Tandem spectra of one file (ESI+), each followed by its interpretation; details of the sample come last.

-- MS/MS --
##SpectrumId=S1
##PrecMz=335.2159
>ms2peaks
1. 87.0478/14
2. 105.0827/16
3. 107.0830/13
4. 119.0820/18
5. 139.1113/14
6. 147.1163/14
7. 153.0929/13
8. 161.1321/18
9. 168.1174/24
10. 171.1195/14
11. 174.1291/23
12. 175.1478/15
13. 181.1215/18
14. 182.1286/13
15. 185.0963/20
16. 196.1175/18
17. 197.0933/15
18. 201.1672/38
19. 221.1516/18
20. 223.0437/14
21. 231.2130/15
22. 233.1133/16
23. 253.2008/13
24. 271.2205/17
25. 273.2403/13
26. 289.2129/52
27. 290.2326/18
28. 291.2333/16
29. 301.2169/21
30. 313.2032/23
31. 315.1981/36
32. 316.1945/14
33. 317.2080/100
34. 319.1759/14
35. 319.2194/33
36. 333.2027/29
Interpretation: Neutral losses: H2O to 317.2080, CH2O2 to 289.2129. Elutes at 5.1 min.

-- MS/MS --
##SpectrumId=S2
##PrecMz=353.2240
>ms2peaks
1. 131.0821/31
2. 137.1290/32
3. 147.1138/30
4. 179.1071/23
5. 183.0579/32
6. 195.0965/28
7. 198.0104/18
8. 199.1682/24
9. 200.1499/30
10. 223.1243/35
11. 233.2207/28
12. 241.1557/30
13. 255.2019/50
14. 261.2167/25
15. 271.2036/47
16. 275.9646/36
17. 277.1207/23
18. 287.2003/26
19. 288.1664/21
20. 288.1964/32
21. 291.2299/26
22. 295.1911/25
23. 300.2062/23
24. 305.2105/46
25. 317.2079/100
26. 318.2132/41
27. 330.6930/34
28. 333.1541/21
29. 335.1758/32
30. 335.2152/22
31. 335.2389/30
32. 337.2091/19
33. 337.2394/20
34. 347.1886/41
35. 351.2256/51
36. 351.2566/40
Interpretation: Neutral losses: H2O to 335.2152. Elutes at 5.2 min.

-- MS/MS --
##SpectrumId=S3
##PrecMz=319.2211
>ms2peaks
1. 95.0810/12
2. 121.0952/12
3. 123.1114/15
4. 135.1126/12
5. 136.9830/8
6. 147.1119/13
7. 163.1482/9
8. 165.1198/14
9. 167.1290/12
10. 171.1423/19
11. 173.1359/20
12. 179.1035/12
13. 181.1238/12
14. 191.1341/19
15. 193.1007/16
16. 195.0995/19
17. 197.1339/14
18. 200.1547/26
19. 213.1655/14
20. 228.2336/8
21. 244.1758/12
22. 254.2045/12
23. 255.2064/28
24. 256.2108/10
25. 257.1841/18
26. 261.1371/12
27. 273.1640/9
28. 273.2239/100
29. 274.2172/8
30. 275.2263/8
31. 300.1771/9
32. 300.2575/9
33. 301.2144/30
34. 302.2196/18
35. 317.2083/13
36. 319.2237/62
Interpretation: Neutral losses: CH2O2 + H2O to 255.2064. Low-mass fragments fit 121.0952 C4H13N2O2+. Elutes at 5.3 min.

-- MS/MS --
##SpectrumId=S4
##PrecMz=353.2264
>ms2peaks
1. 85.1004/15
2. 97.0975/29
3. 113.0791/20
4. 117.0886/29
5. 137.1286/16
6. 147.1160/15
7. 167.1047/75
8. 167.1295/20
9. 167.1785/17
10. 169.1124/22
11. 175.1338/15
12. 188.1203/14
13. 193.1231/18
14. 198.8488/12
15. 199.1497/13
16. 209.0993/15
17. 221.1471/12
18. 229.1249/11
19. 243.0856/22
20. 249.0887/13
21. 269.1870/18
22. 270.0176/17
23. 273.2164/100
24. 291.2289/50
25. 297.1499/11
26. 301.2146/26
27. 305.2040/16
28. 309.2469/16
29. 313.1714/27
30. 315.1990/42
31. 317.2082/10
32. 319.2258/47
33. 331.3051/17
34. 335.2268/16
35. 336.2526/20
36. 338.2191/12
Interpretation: Best ion formula, uncertain: C22H29N2O2+. This scan alone may not settle the call. Much of the strong signal is not assigned to this ion. Elutes at 5.3 min.

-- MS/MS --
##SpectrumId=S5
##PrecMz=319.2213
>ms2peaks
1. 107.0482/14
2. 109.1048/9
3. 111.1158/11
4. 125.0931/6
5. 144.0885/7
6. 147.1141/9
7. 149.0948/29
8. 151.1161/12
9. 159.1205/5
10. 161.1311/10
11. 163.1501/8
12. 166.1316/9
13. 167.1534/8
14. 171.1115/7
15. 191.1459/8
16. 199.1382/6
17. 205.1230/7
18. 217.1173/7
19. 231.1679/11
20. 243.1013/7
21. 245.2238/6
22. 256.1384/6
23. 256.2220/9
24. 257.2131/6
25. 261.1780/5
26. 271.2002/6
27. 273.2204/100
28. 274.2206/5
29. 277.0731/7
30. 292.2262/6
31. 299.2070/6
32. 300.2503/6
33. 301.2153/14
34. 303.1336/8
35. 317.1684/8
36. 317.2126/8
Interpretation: Best ion formula, uncertain: C20H29O3+. What was isolated is the M+2 isotope of that ion. Elutes at 5.3 min.

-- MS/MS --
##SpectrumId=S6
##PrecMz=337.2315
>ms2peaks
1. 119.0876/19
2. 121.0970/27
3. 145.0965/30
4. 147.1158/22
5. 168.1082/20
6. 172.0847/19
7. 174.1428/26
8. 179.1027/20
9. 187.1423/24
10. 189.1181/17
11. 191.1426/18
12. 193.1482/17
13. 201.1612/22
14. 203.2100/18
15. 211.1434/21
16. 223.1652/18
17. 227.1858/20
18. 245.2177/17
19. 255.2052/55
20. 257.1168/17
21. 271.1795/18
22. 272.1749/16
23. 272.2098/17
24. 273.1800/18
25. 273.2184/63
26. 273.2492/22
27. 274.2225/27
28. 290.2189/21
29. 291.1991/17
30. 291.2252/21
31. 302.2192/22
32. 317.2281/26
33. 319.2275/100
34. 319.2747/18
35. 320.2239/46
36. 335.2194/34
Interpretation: Neutral losses: CH2O2 to 291.2252. Elutes at 5.2 min.

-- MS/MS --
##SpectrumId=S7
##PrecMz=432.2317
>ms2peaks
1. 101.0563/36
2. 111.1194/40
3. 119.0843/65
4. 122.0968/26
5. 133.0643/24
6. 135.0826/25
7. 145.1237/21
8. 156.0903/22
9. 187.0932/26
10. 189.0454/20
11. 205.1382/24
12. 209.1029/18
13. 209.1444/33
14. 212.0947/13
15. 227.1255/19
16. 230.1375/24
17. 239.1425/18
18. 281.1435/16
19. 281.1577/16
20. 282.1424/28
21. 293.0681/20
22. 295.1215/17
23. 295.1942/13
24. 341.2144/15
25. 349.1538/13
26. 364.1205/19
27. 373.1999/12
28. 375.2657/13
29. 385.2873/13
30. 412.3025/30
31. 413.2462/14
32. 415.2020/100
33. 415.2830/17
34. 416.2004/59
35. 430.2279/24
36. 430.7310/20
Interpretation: Neutral losses: NH3 to 415.2020. Low-mass fragments fit 145.1237 C8H17O2+, 122.0968 C8H12N+. Elutes at 5.3 min.

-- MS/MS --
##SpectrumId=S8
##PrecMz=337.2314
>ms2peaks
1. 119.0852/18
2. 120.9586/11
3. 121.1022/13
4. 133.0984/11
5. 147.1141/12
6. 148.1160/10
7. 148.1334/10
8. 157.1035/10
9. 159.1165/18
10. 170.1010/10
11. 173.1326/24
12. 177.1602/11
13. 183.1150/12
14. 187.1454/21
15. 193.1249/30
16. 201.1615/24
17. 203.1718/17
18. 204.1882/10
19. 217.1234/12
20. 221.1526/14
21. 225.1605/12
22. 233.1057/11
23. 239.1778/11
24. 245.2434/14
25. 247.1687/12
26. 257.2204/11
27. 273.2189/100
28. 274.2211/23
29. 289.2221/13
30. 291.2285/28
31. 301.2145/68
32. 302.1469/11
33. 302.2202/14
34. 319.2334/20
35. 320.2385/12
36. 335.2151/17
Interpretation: Best ion formula, uncertain: C20H31O4+. What was isolated is the M+2 isotope of that ion. Elutes at 5.1 min.

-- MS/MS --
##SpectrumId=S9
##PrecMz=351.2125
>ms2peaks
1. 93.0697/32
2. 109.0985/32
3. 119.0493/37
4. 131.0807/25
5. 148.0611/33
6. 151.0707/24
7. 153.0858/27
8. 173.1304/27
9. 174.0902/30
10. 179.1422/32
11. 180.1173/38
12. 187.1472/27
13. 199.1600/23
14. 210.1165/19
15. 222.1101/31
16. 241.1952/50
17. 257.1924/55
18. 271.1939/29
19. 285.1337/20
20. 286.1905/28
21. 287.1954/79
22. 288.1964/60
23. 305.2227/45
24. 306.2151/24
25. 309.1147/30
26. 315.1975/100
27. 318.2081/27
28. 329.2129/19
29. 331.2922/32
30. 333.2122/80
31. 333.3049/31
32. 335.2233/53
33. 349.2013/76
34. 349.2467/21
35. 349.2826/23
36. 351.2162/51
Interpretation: Best ion formula, uncertain: C20H31O5+. This scan alone may not settle the call. Much of the strong signal is not assigned to this ion. Elutes at 5.1 min.

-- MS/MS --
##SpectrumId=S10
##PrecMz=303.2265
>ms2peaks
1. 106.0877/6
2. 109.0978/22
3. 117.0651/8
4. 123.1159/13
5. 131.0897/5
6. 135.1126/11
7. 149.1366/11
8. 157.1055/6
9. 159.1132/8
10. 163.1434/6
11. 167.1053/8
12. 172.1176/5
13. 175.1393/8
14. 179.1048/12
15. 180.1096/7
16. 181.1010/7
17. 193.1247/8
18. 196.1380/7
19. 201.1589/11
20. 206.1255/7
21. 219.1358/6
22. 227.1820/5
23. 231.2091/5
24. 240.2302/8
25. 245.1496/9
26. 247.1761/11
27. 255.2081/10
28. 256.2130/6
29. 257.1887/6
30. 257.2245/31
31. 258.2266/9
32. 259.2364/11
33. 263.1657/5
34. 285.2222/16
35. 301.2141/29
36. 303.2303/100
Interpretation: Neutral losses: CO2 to 259.2364. Low-mass fragments fit 106.0877 C4H12NO2+. Elutes at 5.3 min.

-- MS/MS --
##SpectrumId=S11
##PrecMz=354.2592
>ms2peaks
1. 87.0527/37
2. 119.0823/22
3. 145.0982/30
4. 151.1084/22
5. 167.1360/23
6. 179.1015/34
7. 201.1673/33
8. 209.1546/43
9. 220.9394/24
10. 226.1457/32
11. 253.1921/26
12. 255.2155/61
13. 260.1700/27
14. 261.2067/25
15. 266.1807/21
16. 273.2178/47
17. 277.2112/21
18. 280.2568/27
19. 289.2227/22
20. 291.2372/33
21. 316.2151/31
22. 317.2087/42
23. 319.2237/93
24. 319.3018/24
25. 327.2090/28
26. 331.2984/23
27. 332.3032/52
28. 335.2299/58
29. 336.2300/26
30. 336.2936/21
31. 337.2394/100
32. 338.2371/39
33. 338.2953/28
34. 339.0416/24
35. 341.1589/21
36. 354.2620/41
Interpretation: Best ion formula, uncertain: C20H36NO4+. This scan alone may not settle the call. Much of the strong signal is not assigned to this ion. Elutes at 5.1 min.

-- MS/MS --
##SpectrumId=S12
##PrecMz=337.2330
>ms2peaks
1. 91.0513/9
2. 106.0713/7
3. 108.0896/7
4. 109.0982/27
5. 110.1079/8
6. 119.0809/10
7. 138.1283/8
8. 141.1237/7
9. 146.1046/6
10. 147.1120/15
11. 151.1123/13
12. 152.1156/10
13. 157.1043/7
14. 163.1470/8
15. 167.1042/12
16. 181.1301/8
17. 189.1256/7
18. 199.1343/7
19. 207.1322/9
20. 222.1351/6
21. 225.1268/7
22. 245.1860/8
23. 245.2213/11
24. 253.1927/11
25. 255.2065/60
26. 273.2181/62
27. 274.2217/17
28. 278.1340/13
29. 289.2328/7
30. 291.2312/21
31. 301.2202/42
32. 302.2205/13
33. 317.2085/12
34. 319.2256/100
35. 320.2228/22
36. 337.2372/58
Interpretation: The ion is C20H33O4+. This scan alone may not settle the call. Elutes at 5.2 min.

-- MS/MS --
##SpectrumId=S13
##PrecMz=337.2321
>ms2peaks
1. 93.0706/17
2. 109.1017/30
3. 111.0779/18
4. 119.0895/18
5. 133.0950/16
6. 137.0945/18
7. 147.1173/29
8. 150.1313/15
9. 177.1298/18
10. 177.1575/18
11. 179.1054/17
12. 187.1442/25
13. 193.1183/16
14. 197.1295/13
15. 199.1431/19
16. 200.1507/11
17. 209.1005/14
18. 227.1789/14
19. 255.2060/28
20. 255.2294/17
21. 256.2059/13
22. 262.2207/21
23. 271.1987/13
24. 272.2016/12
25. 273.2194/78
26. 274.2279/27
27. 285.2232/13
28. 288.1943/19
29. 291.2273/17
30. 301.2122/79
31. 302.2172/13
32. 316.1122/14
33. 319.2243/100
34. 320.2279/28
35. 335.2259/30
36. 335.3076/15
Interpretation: Best ion formula, uncertain: C20H31O4+. What was isolated is the M+2 isotope of that ion. Elutes at 5.3 min.

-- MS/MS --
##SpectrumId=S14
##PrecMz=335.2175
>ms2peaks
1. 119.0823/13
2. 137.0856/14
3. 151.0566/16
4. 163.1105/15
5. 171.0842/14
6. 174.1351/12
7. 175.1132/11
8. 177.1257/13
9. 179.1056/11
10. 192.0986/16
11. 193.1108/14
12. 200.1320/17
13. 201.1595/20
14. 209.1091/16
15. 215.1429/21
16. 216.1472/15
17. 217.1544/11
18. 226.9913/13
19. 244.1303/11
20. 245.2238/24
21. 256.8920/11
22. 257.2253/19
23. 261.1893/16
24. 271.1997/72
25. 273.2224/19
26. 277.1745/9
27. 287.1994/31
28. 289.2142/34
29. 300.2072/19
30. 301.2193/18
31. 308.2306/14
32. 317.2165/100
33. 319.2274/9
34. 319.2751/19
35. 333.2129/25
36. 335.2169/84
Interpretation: Neutral losses: CH2O2 to 289.2142, CH2O2 + H2O to 271.1997. Elutes at 5.2 min.

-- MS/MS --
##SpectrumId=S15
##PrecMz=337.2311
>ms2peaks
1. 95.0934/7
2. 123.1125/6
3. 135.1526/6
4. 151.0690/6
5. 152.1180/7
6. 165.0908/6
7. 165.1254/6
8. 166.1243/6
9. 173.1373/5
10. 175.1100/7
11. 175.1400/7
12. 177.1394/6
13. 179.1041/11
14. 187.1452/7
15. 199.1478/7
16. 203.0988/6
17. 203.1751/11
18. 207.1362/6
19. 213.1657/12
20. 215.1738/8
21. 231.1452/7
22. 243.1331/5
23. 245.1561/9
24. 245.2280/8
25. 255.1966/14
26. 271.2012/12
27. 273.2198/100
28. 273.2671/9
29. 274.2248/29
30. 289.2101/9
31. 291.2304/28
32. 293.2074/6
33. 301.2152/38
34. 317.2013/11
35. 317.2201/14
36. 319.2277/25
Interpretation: Best ion formula, uncertain: C20H31O4+. What was isolated is the M+2 isotope of that ion. Elutes at 5.1 min.

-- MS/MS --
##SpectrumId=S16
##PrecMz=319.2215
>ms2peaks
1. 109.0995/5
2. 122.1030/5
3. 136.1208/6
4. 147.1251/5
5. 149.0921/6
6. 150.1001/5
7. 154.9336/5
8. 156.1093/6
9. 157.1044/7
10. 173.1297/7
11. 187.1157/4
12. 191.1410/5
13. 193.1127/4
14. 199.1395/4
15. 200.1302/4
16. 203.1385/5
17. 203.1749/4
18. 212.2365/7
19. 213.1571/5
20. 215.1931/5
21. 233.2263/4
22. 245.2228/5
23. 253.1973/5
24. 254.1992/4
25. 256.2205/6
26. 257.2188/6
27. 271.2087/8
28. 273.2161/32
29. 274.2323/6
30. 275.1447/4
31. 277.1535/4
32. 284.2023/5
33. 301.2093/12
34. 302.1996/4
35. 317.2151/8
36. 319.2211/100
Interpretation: Neutral losses: H2O to 301.2093, CH2O2 to 273.2161, C2H2O3 to 245.2228. Ranked ion formulas (unconfirmed): C15H31N2O5+ (score 0.57, explains 49%). If right, neutral C15H30N2O5, [M+H]+. Assuming C15H31N2O5+: fragment formulas: 301.2093 C15H29N2O4+, 273.2161 C14H29N2O3+, 245.2228 C13H29N2O2+, 213.1571 C11H21N2O2+, 212.2365 C14H30N+, 203.1749 C10H23N2O2+, 203.1385 C9H19N2O3+, 173.1297 C8H17N2O2+, 149.0921 C5H13N2O3+, 109.0995 C8H13+. Elutes at 5.3 min.

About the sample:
Organism or sample type: Homo sapiens
Acquired on: maXis
Preparation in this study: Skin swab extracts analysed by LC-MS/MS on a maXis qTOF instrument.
Material: skin swab extract
Title: skin swabs
Keywords: skin swabs, lesions
